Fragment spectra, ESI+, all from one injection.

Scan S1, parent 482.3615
482.3624 | 999 C24H53NO6P+ (precursor)
104.1072 | 611 C5H14NO+
184.0741 | 323 C5H15NO4P+
124.9998 | 116 C2H6O4P+
86.0969 | 54 C5H12N+
105.1096 | 36
480.3473 | 34
166.0633 | 31 C5H13NO3P+
339.2906 | 23
185.0759 | 18
480.3087 | 15
-> Probably LPC O-16:0, C24H52NO6P, as [M+H]+. RT = 7.5 min

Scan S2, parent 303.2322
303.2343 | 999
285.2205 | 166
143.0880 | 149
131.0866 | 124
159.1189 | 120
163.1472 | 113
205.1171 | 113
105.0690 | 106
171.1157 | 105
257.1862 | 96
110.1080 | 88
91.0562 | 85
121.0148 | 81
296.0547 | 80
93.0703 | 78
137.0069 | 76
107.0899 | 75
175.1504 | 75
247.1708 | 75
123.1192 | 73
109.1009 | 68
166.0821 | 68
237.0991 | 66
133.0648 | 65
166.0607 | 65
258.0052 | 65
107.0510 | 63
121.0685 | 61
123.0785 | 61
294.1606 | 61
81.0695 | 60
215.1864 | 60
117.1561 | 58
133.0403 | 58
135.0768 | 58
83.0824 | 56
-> The ion is C20H31O2+. This scan alone may not settle the call. RT = 7.8 min

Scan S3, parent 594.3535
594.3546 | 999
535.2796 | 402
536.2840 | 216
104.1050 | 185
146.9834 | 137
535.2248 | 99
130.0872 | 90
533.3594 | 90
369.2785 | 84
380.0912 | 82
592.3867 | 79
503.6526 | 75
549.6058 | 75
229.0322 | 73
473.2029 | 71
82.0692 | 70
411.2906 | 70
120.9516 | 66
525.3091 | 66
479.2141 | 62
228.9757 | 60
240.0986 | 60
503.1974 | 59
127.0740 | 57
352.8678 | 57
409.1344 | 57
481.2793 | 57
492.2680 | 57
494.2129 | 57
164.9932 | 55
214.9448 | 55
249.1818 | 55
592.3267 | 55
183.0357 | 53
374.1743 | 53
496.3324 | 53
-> Tentative composition C30H54NNaO7P+. This scan alone may not settle the call. RT = 7.7 min

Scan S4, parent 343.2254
325.2154 | 999 C20H30NaO2+ (loss of H2O)
326.2195 | 195
195.1392 | 138 C12H19O2+
341.2603 | 124
134.0768 | 98
301.1469 | 98
259.2065 | 95 C18H27O+ (loss of C2H5NaO2)
135.1156 | 93
147.0502 | 90
173.1078 | 90
303.2331 | 86 C20H31O2+ (loss of HNaO)
218.0289 | 81
192.0891 | 77
277.2191 | 77 C18H29O2+ (loss of C2H3NaO)
86.0996 | 75
163.0780 | 75
175.1462 | 73
325.0617 | 73
143.0846 | 72
155.0122 | 70
178.1335 | 70
341.1237 | 66
124.9981 | 64
132.0875 | 64
265.2166 | 64
328.1369 | 64
98.0974 | 63
123.1163 | 63 C9H15+
157.1002 | 63
175.1325 | 61 C9H19O3+
198.1056 | 61
163.1474 | 57
213.1541 | 57
220.8102 | 57
309.2491 | 57
317.1744 | 57
-> Tentative composition C20H32NaO3+. RT = 7.8 min.
Candidates for C20H32O3 [M+Na]+, with the chance of each: C=CC(C)(O)CCC1C(=C)CCC2C(C)(C(=O)O)CCCC12C (0.10); none of these (0.90)

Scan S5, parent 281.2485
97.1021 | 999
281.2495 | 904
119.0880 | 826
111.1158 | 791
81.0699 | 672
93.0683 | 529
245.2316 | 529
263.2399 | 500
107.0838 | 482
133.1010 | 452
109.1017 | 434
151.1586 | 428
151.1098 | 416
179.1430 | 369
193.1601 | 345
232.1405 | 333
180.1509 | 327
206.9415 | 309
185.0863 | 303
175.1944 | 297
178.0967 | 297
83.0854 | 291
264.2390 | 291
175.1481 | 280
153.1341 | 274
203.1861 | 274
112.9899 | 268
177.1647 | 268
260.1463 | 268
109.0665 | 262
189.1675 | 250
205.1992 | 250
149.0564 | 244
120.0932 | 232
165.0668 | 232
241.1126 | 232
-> The ion is C18H33O2+. Much of the strong signal is not assigned to this ion. RT = 7.6 min

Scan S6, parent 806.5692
184.0743 | 999 C5H15NO4P+
806.5694 | 255 C46H81NO8P+ (precursor)
185.0762 | 61
104.1066 | 41 C5H14NO+
124.9992 | 34
120.0805 | 22
478.3339 | 21
146.9842 | 20
-> Ion C46H81NO8P+, likely [M+H]+ of C46H80NO8P; structure open. Class: Glycerophospholipids. RT = 7.4 min

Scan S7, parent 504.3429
504.3422 | 999 C24H52NNaO6P+ (precursor)
445.2708 | 600 C21H43NaO6P+ (loss of C3H9N)
104.1067 | 321 C5H14NO+
446.2707 | 152
86.0958 | 93 C5H12N+
502.3274 | 49
105.1105 | 39
444.2591 | 39
443.2578 | 35
184.0700 | 34
447.2825 | 31 C21H45NaO6P+ (loss of C3H7N)
146.9846 | 30 C4H4O4P+
501.3163 | 25
447.3358 | 23
186.8119 | 21
439.1003 | 21
473.1588 | 21
203.1453 | 19
225.9446 | 18
227.9932 | 18
161.0985 | 17
150.9490 | 16
382.9838 | 16
502.2434 | 16
317.1411 | 15
187.1355 | 14
475.2018 | 14
187.0115 | 14
367.2318 | 14
391.2248 | 14
441.2281 | 14
467.3951 | 13
402.2054 | 12
487.3379 | 12
-> Tentatively the lipid LPC O-16:0 (C24H52NO6P, [M+Na]+). RT = 7.5 min

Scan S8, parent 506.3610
506.3629 | 999 C26H53NO6P+ (precursor)
104.1077 | 409 C5H14NO+
184.0739 | 294 C5H15NO4P+
86.0964 | 110 C5H12N+
181.0269 | 107 C5H10O5P+
124.9995 | 87 C2H6O4P+
166.0640 | 37 C5H13NO3P+
294.1645 | 31
503.3362 | 30
240.0972 | 27
359.2097 | 26
235.1323 | 23 C14H19O3+
95.0863 | 22 C7H11+
234.9950 | 20
454.1715 | 20
459.2959 | 20
334.1901 | 20
384.2712 | 19
185.0840 | 19
180.0880 | 18
97.1012 | 18 C7H13+
293.8637 | 16
307.0544 | 16
409.7154 | 16
486.4008 | 16
491.3157 | 16
267.1748 | 15
353.2420 | 15
360.1482 | 15
399.2636 | 15
337.1997 | 14
389.9494 | 14
135.0416 | 14
440.2119 | 14
476.7242 | 14
419.7394 | 14
-> Probably LPC O-18:2, C26H52NO6P, as [M+H]+. RT = 7.8 min

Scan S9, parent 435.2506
337.2754 | 999 C21H37O3+ (loss of H3PO4)
263.2381 | 927 C18H31O+
155.0117 | 572 C3H8O5P+
173.0212 | 318 C3H10O6P+
81.0688 | 305
417.2439 | 290 C21H38O6P+ (loss of H2O)
245.2256 | 269 C18H29+
95.0867 | 255 C7H11+
338.2758 | 213
264.2380 | 148
147.1146 | 102
98.9837 | 98 H4O4P+
290.1610 | 94
107.0847 | 85 C8H11+
151.1535 | 84
145.0989 | 73
419.2433 | 72
161.1297 | 69
105.0725 | 68
156.0147 | 63
137.0950 | 60
203.1780 | 59
135.1192 | 57
161.0441 | 57
269.2150 | 55
415.3635 | 55
176.0965 | 53
189.1646 | 53 C14H21+
339.2266 | 53
134.1046 | 52
121.0644 | 51 C8H9O+
121.1035 | 50
171.1158 | 50
178.1667 | 50
433.2414 | 50
225.0092 | 49
-> Tentatively the lipid LPA 18:2 (C21H39O7P, [M+H]+). RT = 7.7 min

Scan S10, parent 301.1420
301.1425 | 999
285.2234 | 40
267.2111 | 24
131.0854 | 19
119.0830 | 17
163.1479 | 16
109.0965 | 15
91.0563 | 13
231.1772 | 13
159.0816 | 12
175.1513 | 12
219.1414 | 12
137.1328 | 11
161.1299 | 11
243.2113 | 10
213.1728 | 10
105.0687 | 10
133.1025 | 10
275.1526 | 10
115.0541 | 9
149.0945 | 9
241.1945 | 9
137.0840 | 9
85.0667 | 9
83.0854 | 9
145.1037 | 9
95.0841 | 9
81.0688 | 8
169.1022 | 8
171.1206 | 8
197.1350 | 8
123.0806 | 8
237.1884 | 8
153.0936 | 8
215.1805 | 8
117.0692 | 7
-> Tentative composition C16H22NaO4+. RT = 7.8 min

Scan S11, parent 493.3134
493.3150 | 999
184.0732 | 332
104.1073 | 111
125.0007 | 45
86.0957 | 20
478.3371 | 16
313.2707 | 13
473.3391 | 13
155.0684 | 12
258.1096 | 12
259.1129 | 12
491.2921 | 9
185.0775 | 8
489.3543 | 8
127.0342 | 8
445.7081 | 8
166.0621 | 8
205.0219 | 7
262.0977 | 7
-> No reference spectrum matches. Formula: undetermined. Fragments with one fitting formula: 104.1073 C5H14NO+, 86.0957 C5H12N+. Commonly read as 104.1073 (choline), though other structures fit. RT = 7.6 min

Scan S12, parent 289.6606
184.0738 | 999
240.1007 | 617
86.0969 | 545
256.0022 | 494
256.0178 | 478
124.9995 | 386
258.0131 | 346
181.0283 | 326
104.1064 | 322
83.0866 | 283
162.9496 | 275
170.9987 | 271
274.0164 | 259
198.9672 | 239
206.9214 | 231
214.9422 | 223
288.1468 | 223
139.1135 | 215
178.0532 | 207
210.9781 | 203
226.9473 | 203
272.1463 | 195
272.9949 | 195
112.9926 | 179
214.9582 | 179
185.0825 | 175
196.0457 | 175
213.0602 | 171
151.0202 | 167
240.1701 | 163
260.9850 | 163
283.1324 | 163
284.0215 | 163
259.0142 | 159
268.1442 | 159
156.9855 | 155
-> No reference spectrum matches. Formula: undetermined. Fragments with one fitting formula: 86.0969 C5H12N+, 83.0866 C6H11+. RT = 7.6 min

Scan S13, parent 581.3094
339.2896 | 999 C21H39O3+
155.0119 | 746 C3H8O5P+
563.3040 | 238 C27H48O10P+ (loss of H2O)
524.2706 | 232
340.2896 | 168
341.3015 | 168
459.2024 | 154 C18H36O11P+
126.0495 | 134
104.1027 | 131
505.1979 | 128
581.3084 | 128 C27H50O11P+ (precursor)
471.1473 | 122
564.3022 | 122
579.3811 | 122
265.2552 | 119 C18H33O+
518.2421 | 119
429.1327 | 116
518.3463 | 116
165.0240 | 113
364.2653 | 110
217.9528 | 105
393.6810 | 105
465.1732 | 105
293.8907 | 102
149.0269 | 99
183.1129 | 99
579.3097 | 99
216.9844 | 96
349.1149 | 96
457.2090 | 96
457.7055 | 96
475.2125 | 96
109.0999 | 90
205.1355 | 90
215.9424 | 90
477.1870 | 90
-> Probably LPI 18:1, C27H51O12P, as [M+H-H2O]+. RT = 7.5 min

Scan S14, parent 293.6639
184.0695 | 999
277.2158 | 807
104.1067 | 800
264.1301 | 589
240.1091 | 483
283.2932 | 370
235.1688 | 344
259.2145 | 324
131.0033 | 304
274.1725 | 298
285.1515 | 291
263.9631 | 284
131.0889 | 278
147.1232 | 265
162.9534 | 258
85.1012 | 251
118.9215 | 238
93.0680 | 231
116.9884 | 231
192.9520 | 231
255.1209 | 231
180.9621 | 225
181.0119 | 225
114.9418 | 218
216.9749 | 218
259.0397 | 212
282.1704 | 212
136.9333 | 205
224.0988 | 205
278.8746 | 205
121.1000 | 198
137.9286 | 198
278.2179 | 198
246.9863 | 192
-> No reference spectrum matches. Formula: undetermined. Fragments with one fitting formula: 85.1012 C6H13+. RT = 7.8 min

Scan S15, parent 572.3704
184.0742 | 999 C5H15NO4P+
572.3721 | 977 C30H55NO7P+ (precursor)
104.1075 | 340 C5H14NO+
124.9994 | 154 C2H6O4P+
554.3600 | 65 C30H53NO6P+ (loss of H2O)
86.0966 | 62 C5H12N+
570.3531 | 42
185.0785 | 35
258.1112 | 32
555.3637 | 29
166.0639 | 29
105.1077 | 27
146.9837 | 21
-> Tentatively the lipid LPC 22:4 (C30H54NO7P, [M+H]+). RT = 7.7 min

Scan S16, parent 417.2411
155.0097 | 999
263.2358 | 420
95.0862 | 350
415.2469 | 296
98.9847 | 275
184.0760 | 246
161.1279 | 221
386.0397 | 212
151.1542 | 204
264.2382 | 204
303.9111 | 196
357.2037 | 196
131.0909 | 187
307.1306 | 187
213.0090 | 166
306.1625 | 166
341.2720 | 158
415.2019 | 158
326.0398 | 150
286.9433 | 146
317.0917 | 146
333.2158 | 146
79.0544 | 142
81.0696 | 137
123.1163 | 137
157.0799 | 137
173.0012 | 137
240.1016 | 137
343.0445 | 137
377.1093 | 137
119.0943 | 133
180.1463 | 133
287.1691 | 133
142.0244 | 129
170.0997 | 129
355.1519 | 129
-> Tentative composition C21H38O6P+. This scan alone may not settle the call. RT = 7.7 min

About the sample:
Sample origin: Homo sapiens
Acquired on: maXis 4G
Preparation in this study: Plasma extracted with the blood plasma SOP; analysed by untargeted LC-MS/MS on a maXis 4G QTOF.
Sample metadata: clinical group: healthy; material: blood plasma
Dataset: Nobel twin study blood plasma
Repository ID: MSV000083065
